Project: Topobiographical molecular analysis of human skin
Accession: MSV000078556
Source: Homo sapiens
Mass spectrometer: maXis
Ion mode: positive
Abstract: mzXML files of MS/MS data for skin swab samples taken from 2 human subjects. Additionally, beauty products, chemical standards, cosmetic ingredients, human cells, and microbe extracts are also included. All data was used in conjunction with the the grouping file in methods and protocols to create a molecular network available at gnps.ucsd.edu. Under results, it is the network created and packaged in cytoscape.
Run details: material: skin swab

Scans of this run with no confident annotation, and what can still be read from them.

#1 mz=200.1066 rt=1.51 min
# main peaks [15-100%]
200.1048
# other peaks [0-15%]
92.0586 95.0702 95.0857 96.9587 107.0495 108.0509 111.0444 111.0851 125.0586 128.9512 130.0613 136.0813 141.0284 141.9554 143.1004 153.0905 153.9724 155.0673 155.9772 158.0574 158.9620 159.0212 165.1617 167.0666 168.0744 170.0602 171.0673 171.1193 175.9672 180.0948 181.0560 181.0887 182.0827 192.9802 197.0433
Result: Best ion formula, uncertain: C13H14NO+. The call may need more than this one scan.

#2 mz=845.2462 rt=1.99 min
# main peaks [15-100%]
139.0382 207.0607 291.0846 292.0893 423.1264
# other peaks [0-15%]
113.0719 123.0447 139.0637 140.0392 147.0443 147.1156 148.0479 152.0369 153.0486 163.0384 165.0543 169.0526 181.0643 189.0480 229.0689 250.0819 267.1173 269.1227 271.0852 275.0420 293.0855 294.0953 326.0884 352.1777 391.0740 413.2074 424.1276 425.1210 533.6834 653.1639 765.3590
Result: Tentatively Oc1ccc(C2Oc3cc(OC4OCC(O)C(O)C4O)cc(O)c3CC2O)cc1O or a related isomer (C20H22O10, [2M+H]+). Another ion of the same compound would help confirm this.
Peak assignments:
m/z 653.1639 C29H33O17+ (loss of C11H12O3)
m/z 425.1210 C23H21O8+
m/z 423.1264 C20H23O10+
m/z 413.2074 C28H29O3+
m/z 293.0855 C11H17O9+
m/z 291.0846 C15H15O6+
m/z 269.1227 C10H21O8+
m/z 267.1173 C21H15+
m/z 229.0689 C10H13O6+
m/z 181.0643 C13H9O+
m/z 165.0543 C9H9O3+
m/z 163.0384 C9H7O3+
m/z 147.1156 C11H15+
m/z 147.0443 C9H7O2+
m/z 139.0382 C7H7O3+
m/z 123.0447 C7H7O2+

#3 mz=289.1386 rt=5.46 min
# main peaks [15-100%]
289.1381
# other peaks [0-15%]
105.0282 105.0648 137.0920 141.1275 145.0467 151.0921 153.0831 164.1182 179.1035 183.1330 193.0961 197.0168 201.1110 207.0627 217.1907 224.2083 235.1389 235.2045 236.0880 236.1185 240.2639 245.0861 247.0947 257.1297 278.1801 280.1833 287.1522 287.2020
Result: The ion is C15H22NaO4+. Another ion of the same compound would help confirm this.
